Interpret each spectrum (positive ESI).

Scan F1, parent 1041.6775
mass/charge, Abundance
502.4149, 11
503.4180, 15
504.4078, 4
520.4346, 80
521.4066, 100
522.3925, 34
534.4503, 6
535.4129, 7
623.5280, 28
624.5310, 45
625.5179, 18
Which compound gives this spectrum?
Ion formula probably C52H101N2O14P2+. The selected precursor is its M+2 isotope peak. Elutes at 6.9 min.

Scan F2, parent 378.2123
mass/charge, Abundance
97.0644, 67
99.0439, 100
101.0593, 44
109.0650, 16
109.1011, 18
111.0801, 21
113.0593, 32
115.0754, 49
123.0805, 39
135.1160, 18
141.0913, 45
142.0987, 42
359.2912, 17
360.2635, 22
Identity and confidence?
Ion formula probably C17H32NO8+. A better scan would help confirm this. Confidence 0.73. Elutes at 7.0 min.
Fragment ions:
- 141.0913 = C8H13O2+
- 135.1160 = C10H15+
- 123.0805 = C8H11O+
- 115.0754 = C6H11O2+
- 113.0593 = C6H9O2+
- 111.0801 = C7H11O+
- 109.1011 = C8H13+
- 109.0650 = C7H9O+
- 101.0593 = C5H9O2+
- 99.0439 = C5H7O2+
- 97.0644 = C6H9O+

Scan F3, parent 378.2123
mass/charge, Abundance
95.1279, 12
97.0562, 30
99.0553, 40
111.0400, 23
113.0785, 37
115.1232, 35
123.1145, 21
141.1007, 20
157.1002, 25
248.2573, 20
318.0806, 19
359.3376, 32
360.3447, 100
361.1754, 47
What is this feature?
Ion formula probably C17H32NO8+. A better scan would help confirm this. Elutes at 7.0 min.

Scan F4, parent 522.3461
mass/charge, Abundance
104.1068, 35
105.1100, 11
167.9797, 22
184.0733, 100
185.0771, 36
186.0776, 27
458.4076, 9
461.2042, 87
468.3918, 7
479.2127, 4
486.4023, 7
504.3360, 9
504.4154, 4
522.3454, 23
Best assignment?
Ion formula probably C26H51NO7P+. The selected precursor is its M+2 isotope peak. Elutes at 7.0 min.

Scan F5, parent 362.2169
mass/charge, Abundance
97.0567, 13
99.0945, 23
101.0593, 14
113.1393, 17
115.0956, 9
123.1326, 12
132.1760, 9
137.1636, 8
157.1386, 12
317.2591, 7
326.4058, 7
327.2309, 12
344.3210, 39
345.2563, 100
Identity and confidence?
Composition C17H32NO7+; not identified further. A better scan would help confirm this. Elutes at 7.1 min.

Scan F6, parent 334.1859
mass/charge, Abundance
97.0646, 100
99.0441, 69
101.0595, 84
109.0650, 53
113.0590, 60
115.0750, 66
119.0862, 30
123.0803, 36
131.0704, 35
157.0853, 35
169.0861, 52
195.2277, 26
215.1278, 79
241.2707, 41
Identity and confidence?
Likely formula C15H24O7 ([M+NH4]+, ion C15H28NO7+). A better scan would help confirm this. Confidence 0.75. Elutes at 7.1 min.
Fragment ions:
- 215.1278 = C11H19O4+ loss of C4H9NO3
- 169.0861 = C9H13O3+ loss of C6H15NO4
- 157.0853 = C8H13O3+ loss of C7H15NO4
- 131.0704 = C6H11O3+
- 123.0803 = C8H11O+
- 119.0862 = C9H11+
- 115.0750 = C6H11O2+
- 113.0590 = C6H9O2+
- 109.0650 = C7H9O+
- 101.0595 = C5H9O2+
- 99.0441 = C5H7O2+
- 97.0646 = C6H9O+

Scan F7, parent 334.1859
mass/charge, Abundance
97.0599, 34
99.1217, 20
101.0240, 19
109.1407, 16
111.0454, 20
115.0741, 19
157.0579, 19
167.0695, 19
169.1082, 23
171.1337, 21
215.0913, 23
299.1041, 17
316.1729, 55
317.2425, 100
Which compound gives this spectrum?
Composition C15H28NO7+; not identified further. A better scan would help confirm this. Elutes at 7.1 min.

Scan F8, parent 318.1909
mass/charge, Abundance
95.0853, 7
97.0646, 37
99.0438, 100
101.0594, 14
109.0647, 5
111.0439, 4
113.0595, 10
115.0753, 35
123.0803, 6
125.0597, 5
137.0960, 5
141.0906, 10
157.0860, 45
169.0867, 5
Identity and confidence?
Likely formula C15H24O6 ([M+NH4]+, ion C15H28NO6+). Confidence 0.87. Elutes at 7.1 min.
Fragment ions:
- 169.0867 = C9H13O3+ loss of C6H15NO3
- 157.0860 = C8H13O3+ loss of C7H15NO3
- 141.0906 = C8H13O2+ loss of C7H15NO4
- 137.0960 = C9H13O+ loss of C6H15NO5
- 125.0597 = C7H9O2+ loss of C8H19NO4
- 123.0803 = C8H11O+ loss of C7H17NO5
- 115.0753 = C6H11O2+
- 113.0595 = C6H9O2+
- 111.0439 = C6H7O2+
- 109.0647 = C7H9O+
- 101.0594 = C5H9O2+
- 99.0438 = C5H7O2+
- 97.0646 = C6H9O+
- 95.0853 = C7H11+
Candidates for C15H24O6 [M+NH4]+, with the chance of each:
- CC=COC1C(C2COC(C)(C)O2)OC2OC(C)(C)OC21 (0.11)
- other (0.89)

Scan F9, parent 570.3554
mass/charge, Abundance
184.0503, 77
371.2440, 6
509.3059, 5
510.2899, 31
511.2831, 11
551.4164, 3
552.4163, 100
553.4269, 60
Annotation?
Ion formula probably C30H53NO7P+. A better scan would help confirm this. Much of the strong signal is not assigned to this ion. Elutes at 7.1 min.

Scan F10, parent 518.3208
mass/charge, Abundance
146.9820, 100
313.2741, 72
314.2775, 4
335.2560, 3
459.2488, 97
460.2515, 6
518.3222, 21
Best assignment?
A weak lead: LPC 16:0, C24H50NO7P, [M+Na]+. Confidence 0.64. Elutes at 7.2 min.
Fragment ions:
- 518.3222 = C24H50NNaO7P+ precursor
- 459.2488 = C21H41NaO7P+ loss of C3H9N
- 313.2741 = C19H37O3+
- 146.9820 = C2H5NaO4P+

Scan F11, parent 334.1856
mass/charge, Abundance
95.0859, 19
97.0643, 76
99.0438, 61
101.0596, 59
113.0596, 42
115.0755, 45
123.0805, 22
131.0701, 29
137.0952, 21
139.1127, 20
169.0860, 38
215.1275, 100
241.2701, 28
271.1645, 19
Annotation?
Likely formula C15H24O7 ([M+NH4]+, ion C15H28NO7+). A better scan would help confirm this. Confidence 0.72. Elutes at 7.2 min.
Fragment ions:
- 215.1275 = C11H19O4+ loss of C4H9NO3
- 169.0860 = C9H13O3+ loss of C6H15NO4
- 139.1127 = C9H15O+ loss of C6H13NO6
- 137.0952 = C9H13O+ loss of C6H15NO6
- 131.0701 = C6H11O3+
- 123.0805 = C8H11O+
- 115.0755 = C6H11O2+
- 113.0596 = C6H9O2+
- 101.0596 = C5H9O2+
- 99.0438 = C5H7O2+
- 97.0643 = C6H9O+
- 95.0859 = C7H11+

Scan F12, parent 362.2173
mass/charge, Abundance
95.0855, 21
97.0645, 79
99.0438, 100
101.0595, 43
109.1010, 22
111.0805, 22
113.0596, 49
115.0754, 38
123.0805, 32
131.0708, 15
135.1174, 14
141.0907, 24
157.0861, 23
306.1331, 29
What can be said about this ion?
Likely formula C17H28O7 ([M+NH4]+, ion C17H32NO7+). Confidence 0.78. Elutes at 7.2 min.
Fragment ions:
- 157.0861 = C8H13O3+
- 141.0907 = C8H13O2+
- 135.1174 = C10H15+
- 131.0708 = C6H11O3+
- 123.0805 = C8H11O+
- 115.0754 = C6H11O2+
- 113.0596 = C6H9O2+
- 111.0805 = C7H11O+
- 109.1010 = C8H13+
- 101.0595 = C5H9O2+
- 99.0438 = C5H7O2+
- 97.0645 = C6H9O+
- 95.0855 = C7H11+

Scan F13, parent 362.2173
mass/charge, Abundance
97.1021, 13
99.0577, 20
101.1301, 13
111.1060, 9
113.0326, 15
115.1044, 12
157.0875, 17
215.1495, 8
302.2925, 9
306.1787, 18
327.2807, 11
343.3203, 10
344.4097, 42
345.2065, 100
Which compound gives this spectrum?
Composition C17H32NO7+; not identified further. A better scan would help confirm this. Elutes at 7.3 min.

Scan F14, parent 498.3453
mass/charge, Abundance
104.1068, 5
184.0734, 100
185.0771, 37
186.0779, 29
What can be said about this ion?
Ion formula probably C24H51NO7P+. The selected precursor is its M+2 isotope peak. Confidence 0.90. Elutes at 7.3 min.

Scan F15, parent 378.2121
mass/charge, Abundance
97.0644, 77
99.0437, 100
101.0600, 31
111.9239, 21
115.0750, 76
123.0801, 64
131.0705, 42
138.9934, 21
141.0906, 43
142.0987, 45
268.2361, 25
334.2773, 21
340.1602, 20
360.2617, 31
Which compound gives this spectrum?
Formula candidates: C17H32NO8+ (score 0.62, explains 62%). If right, neutral C17H28O8, [M+NH4]+. Assuming C17H32NO8+: fragment formulas: 141.0906 C8H13O2+, 131.0705 C6H11O3+, 123.0801 C8H11O+, 115.0750 C6H11O2+, 101.0600 C5H9O2+, 99.0437 C5H7O2+, 97.0644 C6H9O+. Elutes at 7.3 min.

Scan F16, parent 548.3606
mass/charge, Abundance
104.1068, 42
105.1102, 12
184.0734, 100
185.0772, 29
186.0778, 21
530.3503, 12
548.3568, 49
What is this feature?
A weak lead: LPC 20:3, C28H52NO7P, [M+H]+. The selected precursor is its M+2 isotope peak. Confidence 0.62. Elutes at 7.3 min.

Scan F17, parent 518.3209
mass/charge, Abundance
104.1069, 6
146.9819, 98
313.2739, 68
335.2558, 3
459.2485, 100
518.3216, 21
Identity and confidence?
A weak lead: LPC 16:0, C24H50NO7P, [M+Na]+. Confidence 0.64. Elutes at 7.4 min.
Fragment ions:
- 518.3216 = C24H50NNaO7P+ precursor
- 459.2485 = C21H41NaO7P+ loss of C3H9N
- 313.2739 = C19H37O3+
- 146.9819 = C2H5NaO4P+
- 104.1069 = C5H14NO+

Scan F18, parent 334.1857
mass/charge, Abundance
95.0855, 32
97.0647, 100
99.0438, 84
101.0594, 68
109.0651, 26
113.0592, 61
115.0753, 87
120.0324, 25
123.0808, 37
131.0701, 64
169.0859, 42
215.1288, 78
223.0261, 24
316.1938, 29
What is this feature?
Likely formula C15H24O7 ([M+NH4]+, ion C15H28NO7+). A better scan would help confirm this. Confidence 0.75. Elutes at 7.4 min.
Fragment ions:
- 169.0859 = C9H13O3+ loss of C6H15NO4
- 131.0701 = C6H11O3+
- 123.0808 = C8H11O+
- 115.0753 = C6H11O2+
- 113.0592 = C6H9O2+
- 109.0651 = C7H9O+
- 101.0594 = C5H9O2+
- 99.0438 = C5H7O2+
- 97.0647 = C6H9O+
- 95.0855 = C7H11+

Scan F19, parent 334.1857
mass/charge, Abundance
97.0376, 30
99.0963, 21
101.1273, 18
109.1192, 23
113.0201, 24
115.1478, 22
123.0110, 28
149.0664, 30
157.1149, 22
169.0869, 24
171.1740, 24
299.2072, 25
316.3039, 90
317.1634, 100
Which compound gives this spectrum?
Composition C15H28NO7+; not identified further. A better scan would help confirm this. Elutes at 7.4 min.

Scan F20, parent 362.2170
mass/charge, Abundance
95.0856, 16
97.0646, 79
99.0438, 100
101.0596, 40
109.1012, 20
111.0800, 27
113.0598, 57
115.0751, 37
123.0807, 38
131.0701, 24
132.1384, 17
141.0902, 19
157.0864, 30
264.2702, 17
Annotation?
Likely formula C17H28O7 ([M+NH4]+, ion C17H32NO7+). Confidence 0.78. Elutes at 7.4 min.
Fragment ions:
- 157.0864 = C8H13O3+
- 141.0902 = C8H13O2+
- 131.0701 = C6H11O3+
- 123.0807 = C8H11O+
- 115.0751 = C6H11O2+
- 113.0598 = C6H9O2+
- 111.0800 = C7H11O+
- 109.1012 = C8H13+
- 101.0596 = C5H9O2+
- 99.0438 = C5H7O2+
- 97.0646 = C6H9O+
- 95.0856 = C7H11+

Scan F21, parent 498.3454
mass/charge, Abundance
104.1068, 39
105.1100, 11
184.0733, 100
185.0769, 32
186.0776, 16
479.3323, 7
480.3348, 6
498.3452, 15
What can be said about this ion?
Composition C24H51NO7P+; not identified further. The selected precursor is its M+2 isotope peak. Confidence 0.94. Elutes at 7.5 min.

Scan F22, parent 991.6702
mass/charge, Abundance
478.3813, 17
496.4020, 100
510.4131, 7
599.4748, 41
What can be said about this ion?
Composition C48H101N2O14P2+; not identified further. A better scan would help confirm this. Confidence 0.96. Elutes at 7.5 min.
Fragment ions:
- 599.4748 = C30H68N2O7P+
- 510.4131 = C30H56NO5+

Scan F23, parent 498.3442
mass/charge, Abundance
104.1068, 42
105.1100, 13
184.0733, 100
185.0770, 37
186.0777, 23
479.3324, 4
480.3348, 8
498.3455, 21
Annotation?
Ion formula probably C24H51NO7P+. The selected precursor is its M+2 isotope peak. Confidence 0.64. Elutes at 7.6 min.

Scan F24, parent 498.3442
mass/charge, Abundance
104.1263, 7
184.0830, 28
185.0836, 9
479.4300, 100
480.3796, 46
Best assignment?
Ion formula probably C27H48NO7+. A better scan would help confirm this. Much of the strong signal is not assigned to this ion. Elutes at 7.6 min.

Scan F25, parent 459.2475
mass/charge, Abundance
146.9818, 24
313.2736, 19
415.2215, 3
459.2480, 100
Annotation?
Tentatively C=COP(=O)(O)OCC(O)COC(=O)CCCCCCCCCCCCCCC or a related isomer (C21H41O7P, [M+Na]+). Confidence 0.51. Elutes at 7.6 min.
Fragment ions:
- 459.2480 = C21H41NaO7P+ precursor
- 415.2215 = C19H37NaO6P+ loss of C2H4O
- 313.2736 = C19H37O3+ loss of C2H4NaO4P
- 146.9818 = C2H5NaO4P+
Candidates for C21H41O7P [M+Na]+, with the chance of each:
- C=COP(=O)(O)OCC(O)COC(=O)CCCCCCCCCCCCCCC (0.25)
- CCCCCCCCCCCCCCCC(=O)OCC(O)COP1(=O)OCCO1 (in silico) (0.10)
- other (0.65)

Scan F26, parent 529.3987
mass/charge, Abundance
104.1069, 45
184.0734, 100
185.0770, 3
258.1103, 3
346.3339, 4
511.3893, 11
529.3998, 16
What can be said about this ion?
Neutral losses: H2O to 511.3893. Low-mass fragments fit 104.1069 C5H14NO+. Possible markers: 104.1069 (choline). Elutes at 7.7 min.

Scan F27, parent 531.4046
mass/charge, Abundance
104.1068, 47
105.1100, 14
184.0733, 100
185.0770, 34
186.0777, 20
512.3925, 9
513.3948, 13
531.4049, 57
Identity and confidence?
Neutral losses: H2O to 513.3948. Low-mass fragments fit 104.1068 C5H14NO+. Possible markers: 104.1068 (choline). Elutes at 7.7 min.

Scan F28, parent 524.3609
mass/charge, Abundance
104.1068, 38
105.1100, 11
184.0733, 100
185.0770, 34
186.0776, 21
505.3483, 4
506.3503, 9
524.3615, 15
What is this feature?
Composition C26H53NO7P+; not identified further. The selected precursor is its M+2 isotope peak. Confidence 0.96. Elutes at 7.8 min.

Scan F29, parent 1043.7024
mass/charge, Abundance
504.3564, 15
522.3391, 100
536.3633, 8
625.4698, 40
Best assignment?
Composition C52H105N2O14P2+; not identified further. A better scan would help confirm this. Much of the strong signal is not assigned to this ion. Elutes at 7.8 min.

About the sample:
Species: Homo sapiens
Instrument: LTQ Velos ETD
Material: blood plasma
Clinical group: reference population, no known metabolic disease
Method: LC-MS/MS lipidomics positive mode
Project: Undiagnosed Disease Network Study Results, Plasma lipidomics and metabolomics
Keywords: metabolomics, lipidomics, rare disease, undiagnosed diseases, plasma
